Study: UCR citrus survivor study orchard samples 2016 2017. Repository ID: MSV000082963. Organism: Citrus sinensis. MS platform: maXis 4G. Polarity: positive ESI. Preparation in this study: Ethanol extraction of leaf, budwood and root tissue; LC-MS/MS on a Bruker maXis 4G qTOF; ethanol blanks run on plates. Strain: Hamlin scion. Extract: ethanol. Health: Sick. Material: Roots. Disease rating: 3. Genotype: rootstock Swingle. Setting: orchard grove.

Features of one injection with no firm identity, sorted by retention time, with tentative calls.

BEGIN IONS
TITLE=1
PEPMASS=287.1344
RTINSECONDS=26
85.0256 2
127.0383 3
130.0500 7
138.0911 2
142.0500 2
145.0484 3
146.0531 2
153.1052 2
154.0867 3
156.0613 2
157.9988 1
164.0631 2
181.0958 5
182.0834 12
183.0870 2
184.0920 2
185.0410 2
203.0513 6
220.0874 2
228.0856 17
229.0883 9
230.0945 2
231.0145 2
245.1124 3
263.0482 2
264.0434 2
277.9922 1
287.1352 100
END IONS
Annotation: C11H19N4O5+; most likely C11H18N4O5 as [M+H]+. No structure assigned. Likely class: Carboxylic acids and derivatives. This scan alone may not settle the call. Estimated probability 0.88.
Structure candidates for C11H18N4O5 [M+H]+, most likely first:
- 7% NC(N)=NCCCC(C(=O)O)N1C(=O)CCC1C(=O)O
- 6% NC(N)=NCCCC(C(=O)O)N1CC(C(=O)O)CC1=O
- 87% other
Peak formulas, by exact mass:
- 127.0383 C6H7O3+
- 130.0500 C5H8NO3+
- 138.0911 C8H12NO+
- 142.0500 C6H8NO3+
- 145.0484 C6H9O4+
- 154.0867 C8H12NO2+
- 181.0958 C9H13N2O2+
- 184.0920 C4H14N3O5+
- 228.0856 C10H14NO5+ (loss of CH5N3)
- 245.1124 C10H17N2O5+ (loss of CH2N2)
- 287.1352 C11H19N4O5+ precursor

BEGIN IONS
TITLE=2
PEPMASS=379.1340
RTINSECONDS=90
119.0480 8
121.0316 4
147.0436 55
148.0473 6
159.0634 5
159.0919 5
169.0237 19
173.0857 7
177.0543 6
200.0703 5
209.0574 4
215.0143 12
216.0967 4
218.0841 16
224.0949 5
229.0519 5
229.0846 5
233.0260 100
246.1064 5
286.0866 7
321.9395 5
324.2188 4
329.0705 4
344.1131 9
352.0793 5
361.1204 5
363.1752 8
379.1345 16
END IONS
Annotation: Candidate ion formulas, none certain: C18H23N2O5S+ (score 0.15, explains 84%).

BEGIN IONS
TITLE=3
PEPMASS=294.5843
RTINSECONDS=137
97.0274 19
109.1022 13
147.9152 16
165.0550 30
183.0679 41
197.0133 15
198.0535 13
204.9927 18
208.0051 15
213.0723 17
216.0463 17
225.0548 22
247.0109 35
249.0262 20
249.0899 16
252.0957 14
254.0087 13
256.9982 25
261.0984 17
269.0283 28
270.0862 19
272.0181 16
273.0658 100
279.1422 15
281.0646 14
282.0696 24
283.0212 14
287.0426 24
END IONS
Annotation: Not annotated.
